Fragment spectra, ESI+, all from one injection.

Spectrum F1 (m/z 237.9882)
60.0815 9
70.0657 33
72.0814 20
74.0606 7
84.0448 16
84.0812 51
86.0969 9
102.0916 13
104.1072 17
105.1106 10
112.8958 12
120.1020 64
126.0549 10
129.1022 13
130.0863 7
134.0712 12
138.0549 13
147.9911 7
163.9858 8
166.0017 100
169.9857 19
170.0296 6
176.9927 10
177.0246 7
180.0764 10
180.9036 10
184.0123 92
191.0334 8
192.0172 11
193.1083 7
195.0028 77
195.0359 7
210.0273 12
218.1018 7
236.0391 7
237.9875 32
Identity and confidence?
Formula: undetermined. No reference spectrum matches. RT 19 s.

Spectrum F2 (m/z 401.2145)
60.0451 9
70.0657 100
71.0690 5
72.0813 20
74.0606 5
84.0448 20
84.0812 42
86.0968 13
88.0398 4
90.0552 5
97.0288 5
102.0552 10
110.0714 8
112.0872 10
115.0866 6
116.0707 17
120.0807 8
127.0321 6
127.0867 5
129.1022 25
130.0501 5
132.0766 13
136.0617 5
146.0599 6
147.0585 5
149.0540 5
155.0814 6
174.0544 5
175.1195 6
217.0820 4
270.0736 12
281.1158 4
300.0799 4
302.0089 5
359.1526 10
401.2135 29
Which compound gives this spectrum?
Small ions: 116.0707 C5H10NO2+, 84.0812 C5H10N+, 84.0448 C4H6NO+, 72.0813 C4H10N+, 70.0657 C4H8N+. Often a marker: 84.0812 (lysine or pipecolate immonium), 84.0448 (glutamate or glutamine fragment), 70.0657 (proline immonium); isomers are possible. Formula candidates: C16H29N6O6+ (93% of fragment height). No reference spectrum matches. RT 35 s.

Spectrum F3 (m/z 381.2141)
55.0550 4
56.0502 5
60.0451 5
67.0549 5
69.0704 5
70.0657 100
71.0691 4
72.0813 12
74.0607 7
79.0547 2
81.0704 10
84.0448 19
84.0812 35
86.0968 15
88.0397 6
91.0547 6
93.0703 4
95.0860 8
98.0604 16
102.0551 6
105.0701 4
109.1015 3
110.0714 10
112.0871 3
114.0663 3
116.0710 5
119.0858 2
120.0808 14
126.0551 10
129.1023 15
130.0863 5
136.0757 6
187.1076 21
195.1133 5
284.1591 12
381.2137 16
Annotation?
Main product ions: 187.1076 C8H15N2O3+, 129.1023 C6H13N2O+, 98.0604 C5H8NO+, 84.0812 C5H10N+, 84.0448 C4H6NO+, 70.0657 C4H8N+. C18H29N4O5+; most likely C18H28N4O5 as [M+H]+. No structure assigned. RT 60 s.

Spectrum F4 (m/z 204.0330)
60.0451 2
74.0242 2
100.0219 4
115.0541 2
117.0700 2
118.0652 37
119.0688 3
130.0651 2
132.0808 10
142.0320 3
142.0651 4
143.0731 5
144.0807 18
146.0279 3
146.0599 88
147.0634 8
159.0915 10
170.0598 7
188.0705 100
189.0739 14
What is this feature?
Formula: undetermined. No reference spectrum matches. RT 62 s.

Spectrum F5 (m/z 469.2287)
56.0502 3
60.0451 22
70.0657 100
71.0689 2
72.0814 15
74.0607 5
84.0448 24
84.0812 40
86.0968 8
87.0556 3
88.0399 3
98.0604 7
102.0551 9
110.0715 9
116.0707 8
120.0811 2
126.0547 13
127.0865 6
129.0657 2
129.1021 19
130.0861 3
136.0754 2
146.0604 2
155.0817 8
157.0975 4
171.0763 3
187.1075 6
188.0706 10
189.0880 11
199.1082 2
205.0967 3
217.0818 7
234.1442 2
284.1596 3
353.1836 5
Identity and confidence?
Small ions: 84.0812 C5H10N+, 84.0448 C4H6NO+, 72.0814 C4H10N+, 70.0657 C4H8N+, 60.0451 C2H6NO+. Often a marker: 84.0812 (lysine or pipecolate immonium), 84.0448 (glutamate or glutamine fragment), 70.0657 (proline immonium); isomers are possible. Formula: undetermined. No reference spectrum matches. RT 70 s.

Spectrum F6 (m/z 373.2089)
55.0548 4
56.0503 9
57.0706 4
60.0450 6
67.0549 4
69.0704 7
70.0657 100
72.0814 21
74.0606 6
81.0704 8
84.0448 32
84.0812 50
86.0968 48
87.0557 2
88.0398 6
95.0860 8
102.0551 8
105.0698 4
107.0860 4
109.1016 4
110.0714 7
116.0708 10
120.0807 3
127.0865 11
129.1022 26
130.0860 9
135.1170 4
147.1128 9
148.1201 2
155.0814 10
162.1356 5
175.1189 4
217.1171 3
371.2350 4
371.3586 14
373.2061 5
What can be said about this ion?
Small ions: 86.0968 C5H12N+, 84.0812 C5H10N+, 84.0448 C4H6NO+, 72.0814 C4H10N+, 70.0657 C4H8N+. Often a marker: 84.0812 (lysine or pipecolate immonium), 84.0448 (glutamate or glutamine fragment), 70.0657 (proline immonium); isomers are possible. Formula candidates: C16H29N4O6+ (95% of fragment height). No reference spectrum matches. RT 94 s.

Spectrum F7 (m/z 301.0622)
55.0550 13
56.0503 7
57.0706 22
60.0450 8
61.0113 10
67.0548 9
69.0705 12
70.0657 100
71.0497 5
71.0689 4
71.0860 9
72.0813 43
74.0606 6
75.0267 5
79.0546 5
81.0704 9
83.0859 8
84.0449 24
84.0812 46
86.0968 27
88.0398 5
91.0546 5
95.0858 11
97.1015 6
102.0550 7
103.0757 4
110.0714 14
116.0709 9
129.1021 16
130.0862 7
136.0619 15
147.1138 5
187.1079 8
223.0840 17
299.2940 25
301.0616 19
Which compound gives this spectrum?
Tentatively O=C(O)C1CSC(Cc2c[nH]c3ccc(O)cc23)N1 (C13H14N2O3S, [M+Na]+). Class: Carboxylic acids and derivatives. This ion alone may not settle the call. RT 95 s.

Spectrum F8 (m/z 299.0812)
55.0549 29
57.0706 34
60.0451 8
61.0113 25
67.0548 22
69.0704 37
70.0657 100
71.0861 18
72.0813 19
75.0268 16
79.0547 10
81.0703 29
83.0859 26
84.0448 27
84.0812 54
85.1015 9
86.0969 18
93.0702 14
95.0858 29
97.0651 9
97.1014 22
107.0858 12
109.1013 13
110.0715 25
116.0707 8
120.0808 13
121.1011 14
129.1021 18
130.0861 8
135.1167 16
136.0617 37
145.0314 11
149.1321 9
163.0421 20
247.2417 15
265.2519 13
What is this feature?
Small ions: 84.0812 C5H10N+, 81.0703 C6H9+, 70.0657 C4H8N+, 69.0704 C5H9+, 57.0706 C4H9+. Often a marker: 84.0812 (lysine or pipecolate immonium), 70.0657 (proline immonium); isomers are possible. Formula candidates: C11H15N4O4S+ (94% of fragment height). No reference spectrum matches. RT 117 s.

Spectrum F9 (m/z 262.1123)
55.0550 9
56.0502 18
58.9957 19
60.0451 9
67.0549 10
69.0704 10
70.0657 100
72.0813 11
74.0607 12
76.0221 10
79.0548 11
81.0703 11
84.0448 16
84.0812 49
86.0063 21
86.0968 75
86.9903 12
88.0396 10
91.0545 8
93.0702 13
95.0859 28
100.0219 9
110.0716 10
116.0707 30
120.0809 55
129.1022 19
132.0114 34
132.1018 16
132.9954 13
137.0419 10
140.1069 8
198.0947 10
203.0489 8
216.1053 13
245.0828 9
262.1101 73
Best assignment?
Formula candidates: C11H20NO4S+ (96% of fragment height). Top candidate: [M+H]+ of C11H19NO4S. If C11H20NO4S+: main product ions: 120.0809 C8H10N+, 86.0968 C5H12N+, 84.0812 C5H10N+, 70.0657 C4H8N+. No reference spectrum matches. RT 135 s.

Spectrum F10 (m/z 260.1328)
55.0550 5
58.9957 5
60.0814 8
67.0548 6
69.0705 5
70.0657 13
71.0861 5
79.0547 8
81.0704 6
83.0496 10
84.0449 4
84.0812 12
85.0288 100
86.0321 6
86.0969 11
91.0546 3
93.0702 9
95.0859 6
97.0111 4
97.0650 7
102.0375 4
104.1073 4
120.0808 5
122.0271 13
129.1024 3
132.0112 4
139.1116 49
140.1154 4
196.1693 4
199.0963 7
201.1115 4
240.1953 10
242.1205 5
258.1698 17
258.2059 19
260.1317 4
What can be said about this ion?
Fragment formulas: 139.1116 C9H15O+, 85.0288 C4H5O2+. C12H22NO3S+; most likely C12H21NO3S as [M+H]+. No structure assigned. RT 138 s.

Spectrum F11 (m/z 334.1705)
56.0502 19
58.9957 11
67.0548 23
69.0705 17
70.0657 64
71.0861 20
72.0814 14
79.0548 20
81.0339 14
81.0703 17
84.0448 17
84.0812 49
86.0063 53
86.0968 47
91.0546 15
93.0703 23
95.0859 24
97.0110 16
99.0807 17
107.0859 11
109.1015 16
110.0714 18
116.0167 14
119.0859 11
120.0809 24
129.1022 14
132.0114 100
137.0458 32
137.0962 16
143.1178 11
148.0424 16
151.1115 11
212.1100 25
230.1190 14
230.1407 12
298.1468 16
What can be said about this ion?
Small ions: 120.0809 C8H10N+, 95.0859 C7H11+, 86.0968 C5H12N+, 84.0812 C5H10N+, 70.0657 C4H8N+. Often a marker: 120.0809 (phenylalanine immonium), 86.0968 (leucine or isoleucine immonium), 84.0812 (lysine or pipecolate immonium); isomers are possible. Formula: undetermined. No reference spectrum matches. RT 142 s.

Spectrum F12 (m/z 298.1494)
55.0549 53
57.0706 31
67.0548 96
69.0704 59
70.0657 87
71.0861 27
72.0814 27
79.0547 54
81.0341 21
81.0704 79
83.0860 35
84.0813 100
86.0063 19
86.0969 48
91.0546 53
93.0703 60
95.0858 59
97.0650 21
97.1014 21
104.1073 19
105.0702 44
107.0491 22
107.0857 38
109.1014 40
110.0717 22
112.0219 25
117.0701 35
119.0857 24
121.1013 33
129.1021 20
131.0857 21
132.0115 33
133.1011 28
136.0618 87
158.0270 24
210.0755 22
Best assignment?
Small ions: 93.0703 C7H9+, 84.0813 C5H10N+, 81.0704 C6H9+, 70.0657 C4H8N+, 67.0548 C5H7+. Often a marker: 84.0813 (lysine or pipecolate immonium), 70.0657 (proline immonium); isomers are possible. Formula candidates: C11H24NO8+ (90% of fragment height). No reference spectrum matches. RT 146 s.

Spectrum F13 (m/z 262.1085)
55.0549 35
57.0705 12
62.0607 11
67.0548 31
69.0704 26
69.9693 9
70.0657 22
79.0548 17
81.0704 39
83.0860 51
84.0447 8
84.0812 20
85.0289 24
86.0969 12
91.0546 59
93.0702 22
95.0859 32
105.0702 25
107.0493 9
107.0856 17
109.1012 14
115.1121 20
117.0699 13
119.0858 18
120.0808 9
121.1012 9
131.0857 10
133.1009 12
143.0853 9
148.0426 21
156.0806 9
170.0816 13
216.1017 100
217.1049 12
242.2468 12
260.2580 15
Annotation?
Formula candidates: C14H16NO4+ (92% of fragment height). Top candidate: [M+H]+ of C14H15NO4. If C14H16NO4+: fragments: 216.1017 C13H14NO2+, 91.0546 C7H7+, 83.0860 C6H11+, 81.0704 C6H9+. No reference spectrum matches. RT 151 s.

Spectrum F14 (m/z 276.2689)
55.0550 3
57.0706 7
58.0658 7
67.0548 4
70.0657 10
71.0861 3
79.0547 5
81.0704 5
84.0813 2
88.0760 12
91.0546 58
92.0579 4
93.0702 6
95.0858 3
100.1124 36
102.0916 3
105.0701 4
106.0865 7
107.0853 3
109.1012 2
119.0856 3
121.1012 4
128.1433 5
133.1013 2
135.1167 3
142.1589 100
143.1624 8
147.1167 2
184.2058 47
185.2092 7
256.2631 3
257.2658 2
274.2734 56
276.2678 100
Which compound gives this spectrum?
Main product ions: 184.2058 C12H26N+, 142.1589 C9H20N+, 91.0546 C7H7+. Tentatively Benzyl-tributylammonium, CCCC[N+](CCCC)(CCCC)Cc1ccccc1 (C19H34N, [M]+). Class: Benzene and substituted derivatives. RT 161 s.
Candidates for C19H34N [M]+, with the chance of each: Benzyl-tributylammonium, CCCC[N+](CCCC)(CCCC)Cc1ccccc1 (54%); not listed (46%)

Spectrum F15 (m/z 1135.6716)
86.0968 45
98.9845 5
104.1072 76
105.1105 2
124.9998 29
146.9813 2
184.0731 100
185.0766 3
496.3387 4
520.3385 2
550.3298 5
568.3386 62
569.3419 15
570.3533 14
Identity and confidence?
Fragments: 184.0731 C5H15NO4P+, 124.9998 C2H6O4P+, 104.1072 C5H14NO+, 86.0968 C5H12N+. Best ion formula, uncertain: C60H101N2O14P2+. Class: Glycerophospholipids. RT 175 s.

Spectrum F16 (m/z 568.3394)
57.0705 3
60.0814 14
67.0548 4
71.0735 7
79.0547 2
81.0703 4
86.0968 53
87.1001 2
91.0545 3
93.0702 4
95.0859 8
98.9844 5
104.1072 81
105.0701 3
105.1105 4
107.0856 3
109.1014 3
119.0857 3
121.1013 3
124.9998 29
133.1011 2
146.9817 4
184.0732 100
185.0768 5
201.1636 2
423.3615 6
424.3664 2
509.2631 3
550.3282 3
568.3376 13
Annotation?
Assigned ions: 184.0732 C5H15NO4P+, 124.9998 C2H6O4P+, 104.1072 C5H14NO+, 86.0968 C5H12N+. Tentatively the lipid LPC 22:6 (C30H50NO7P, [M+H]+). RT 189 s.

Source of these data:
Sample origin: Mus musculus
Mass spectrometer: Q Exactive Plus
Intestine segment position: A
Treatment: vehicle
Health: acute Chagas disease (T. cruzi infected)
Material: large intestine tissue
Time: 10 days of treatment
Data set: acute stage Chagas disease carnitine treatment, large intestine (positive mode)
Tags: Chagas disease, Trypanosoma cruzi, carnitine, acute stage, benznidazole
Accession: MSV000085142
